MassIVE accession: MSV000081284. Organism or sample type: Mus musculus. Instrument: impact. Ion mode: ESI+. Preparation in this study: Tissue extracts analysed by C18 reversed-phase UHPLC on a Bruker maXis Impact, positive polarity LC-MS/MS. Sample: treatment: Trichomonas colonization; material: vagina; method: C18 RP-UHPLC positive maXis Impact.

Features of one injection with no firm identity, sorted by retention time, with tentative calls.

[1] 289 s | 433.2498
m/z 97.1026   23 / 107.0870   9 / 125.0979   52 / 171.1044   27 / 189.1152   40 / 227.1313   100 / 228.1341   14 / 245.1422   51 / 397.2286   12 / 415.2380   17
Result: Probably not a sample metabolite as such: magnesium adduct ion, MgC18H39N3O5S+.

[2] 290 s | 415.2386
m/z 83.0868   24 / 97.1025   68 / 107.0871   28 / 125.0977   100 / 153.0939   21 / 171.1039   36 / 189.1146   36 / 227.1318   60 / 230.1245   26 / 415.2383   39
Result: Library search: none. No confident formula.

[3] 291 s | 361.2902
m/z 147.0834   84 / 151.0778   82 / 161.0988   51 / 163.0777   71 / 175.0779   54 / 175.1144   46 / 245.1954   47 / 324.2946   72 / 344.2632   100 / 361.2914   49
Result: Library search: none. No confident formula. Neutral losses: NH3 to 344.2632.

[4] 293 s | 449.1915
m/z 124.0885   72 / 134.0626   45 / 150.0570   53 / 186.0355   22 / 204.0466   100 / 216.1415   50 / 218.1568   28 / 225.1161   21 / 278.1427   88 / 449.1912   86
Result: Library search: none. No confident formula.

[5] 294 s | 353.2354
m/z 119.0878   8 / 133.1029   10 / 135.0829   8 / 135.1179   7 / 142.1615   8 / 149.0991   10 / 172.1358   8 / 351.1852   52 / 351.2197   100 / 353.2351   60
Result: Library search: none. No confident formula.

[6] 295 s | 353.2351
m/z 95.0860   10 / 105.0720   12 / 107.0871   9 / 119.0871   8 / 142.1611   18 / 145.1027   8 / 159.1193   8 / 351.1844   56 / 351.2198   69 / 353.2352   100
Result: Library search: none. No confident formula. Fragments with one fitting formula: 95.0860 C7H11+.

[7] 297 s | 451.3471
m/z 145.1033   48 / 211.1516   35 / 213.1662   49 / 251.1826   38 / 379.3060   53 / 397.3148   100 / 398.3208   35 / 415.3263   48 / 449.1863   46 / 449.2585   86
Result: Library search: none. No confident formula. Neutral losses: 2 H2O to 415.3263, 3 H2O to 397.3148.

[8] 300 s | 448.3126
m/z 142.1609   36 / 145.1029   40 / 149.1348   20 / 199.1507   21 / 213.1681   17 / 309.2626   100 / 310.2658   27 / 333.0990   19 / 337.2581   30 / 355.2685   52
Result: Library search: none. No confident formula.

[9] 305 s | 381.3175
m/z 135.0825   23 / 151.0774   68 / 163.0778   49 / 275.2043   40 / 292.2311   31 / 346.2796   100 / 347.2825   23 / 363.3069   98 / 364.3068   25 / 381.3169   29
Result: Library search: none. No confident formula. Neutral losses: H2O to 363.3069, H2O + NH3 to 346.2796.

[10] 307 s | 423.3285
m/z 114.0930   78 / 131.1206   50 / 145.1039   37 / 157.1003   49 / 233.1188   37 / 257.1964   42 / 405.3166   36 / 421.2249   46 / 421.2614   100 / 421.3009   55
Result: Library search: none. No confident formula. Neutral losses: H2O to 405.3166.

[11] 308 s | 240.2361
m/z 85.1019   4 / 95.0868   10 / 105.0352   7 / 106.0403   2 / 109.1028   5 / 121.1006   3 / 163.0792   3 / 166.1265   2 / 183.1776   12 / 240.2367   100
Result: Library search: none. No confident formula.

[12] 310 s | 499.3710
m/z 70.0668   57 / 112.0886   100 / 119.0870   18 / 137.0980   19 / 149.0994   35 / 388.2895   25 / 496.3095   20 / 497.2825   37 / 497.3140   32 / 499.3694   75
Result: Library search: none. No confident formula.

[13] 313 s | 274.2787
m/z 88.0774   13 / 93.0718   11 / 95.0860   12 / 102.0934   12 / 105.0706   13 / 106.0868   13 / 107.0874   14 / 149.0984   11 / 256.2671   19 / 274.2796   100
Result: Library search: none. No confident formula. Neutral losses: H2O to 256.2671.

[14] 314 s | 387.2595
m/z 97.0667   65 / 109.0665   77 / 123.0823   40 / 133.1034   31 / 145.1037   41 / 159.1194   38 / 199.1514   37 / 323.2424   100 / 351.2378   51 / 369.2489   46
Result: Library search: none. No confident formula. Neutral losses: H2O to 369.2489, 2 H2O to 351.2378, CH2O2 + H2O to 323.2424.

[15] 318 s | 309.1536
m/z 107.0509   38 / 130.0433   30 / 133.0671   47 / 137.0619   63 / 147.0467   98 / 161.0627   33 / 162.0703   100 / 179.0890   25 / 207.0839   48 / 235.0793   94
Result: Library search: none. No confident formula.

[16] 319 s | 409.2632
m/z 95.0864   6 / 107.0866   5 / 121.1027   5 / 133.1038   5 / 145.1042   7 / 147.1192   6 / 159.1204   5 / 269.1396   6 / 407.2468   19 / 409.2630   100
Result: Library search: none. No confident formula. Fragments with one fitting formula: 95.0864 C7H11+.

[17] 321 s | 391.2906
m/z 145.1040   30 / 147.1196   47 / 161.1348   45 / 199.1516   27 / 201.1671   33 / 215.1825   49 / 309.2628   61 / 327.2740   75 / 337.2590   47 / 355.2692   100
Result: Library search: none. No confident formula. Neutral losses: 2 H2O to 355.2692, 3 H2O to 337.2590, CH2O2 + H2O to 327.2740.

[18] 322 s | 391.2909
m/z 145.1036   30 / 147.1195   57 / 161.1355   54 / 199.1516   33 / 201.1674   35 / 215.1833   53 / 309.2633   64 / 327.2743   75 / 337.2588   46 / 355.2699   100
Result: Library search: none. No confident formula. Neutral losses: 2 H2O to 355.2699, 3 H2O to 337.2588, CH2O2 + H2O to 327.2743.

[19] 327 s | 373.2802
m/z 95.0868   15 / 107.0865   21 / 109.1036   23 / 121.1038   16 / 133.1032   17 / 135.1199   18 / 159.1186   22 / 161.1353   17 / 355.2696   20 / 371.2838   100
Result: Ion formula probably C18H37N4O4+. The call may need more than this one scan. Some main peaks are unassigned, so the spectrum may be mixed.

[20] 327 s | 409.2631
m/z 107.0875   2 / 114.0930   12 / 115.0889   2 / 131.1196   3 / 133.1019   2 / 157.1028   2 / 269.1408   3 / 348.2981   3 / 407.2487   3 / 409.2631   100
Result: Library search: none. No confident formula. Fragments with one fitting formula: 133.1019 C10H13+.

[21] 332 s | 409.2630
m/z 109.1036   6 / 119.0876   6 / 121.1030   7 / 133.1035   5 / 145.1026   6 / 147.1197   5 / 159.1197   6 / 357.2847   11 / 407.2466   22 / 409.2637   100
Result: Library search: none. No confident formula.

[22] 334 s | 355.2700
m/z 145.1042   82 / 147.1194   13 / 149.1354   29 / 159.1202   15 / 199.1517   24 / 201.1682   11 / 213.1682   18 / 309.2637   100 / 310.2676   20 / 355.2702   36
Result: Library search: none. No confident formula. Neutral losses: CH2O2 to 309.2637.

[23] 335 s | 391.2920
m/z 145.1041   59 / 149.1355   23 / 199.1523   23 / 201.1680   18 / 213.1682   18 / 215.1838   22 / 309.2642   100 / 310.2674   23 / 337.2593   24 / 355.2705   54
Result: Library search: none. No confident formula. Neutral losses: 2 H2O to 355.2705, 3 H2O to 337.2593.

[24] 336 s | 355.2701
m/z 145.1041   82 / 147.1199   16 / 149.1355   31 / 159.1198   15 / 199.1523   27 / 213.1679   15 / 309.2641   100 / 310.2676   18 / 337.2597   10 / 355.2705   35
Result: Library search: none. No confident formula. Neutral losses: H2O to 337.2597, CH2O2 to 309.2641.

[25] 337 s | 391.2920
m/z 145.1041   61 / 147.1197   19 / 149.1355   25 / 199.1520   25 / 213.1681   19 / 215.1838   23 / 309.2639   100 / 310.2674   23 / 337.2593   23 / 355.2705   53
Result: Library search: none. No confident formula. Neutral losses: 2 H2O to 355.2705, 3 H2O to 337.2593.

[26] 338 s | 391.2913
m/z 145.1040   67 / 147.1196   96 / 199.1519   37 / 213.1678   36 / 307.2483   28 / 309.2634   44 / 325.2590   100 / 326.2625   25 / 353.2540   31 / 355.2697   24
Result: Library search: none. No confident formula. Neutral losses: 2 H2O to 355.2697.

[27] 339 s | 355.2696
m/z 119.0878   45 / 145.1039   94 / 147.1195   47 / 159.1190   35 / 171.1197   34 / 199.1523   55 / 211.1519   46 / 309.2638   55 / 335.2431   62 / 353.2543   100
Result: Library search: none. No confident formula. Neutral losses: CH2O2 to 309.2638.

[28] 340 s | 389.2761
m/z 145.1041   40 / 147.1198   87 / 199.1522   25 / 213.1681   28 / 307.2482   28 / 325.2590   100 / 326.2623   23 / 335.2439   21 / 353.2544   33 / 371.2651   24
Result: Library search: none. No confident formula. Neutral losses: H2O to 371.2651, 2 H2O to 353.2544, 3 H2O to 335.2439, CH2O2 + H2O to 325.2590.

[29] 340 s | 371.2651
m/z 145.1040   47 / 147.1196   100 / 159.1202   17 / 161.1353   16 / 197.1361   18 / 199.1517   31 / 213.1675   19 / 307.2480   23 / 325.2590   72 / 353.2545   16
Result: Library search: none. No confident formula. Neutral losses: H2O to 353.2545, CH2O2 to 325.2590, CH2O2 + H2O to 307.2480.

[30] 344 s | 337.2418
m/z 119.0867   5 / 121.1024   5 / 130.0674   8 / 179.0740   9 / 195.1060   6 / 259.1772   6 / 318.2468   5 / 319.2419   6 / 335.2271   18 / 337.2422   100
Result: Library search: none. No confident formula.
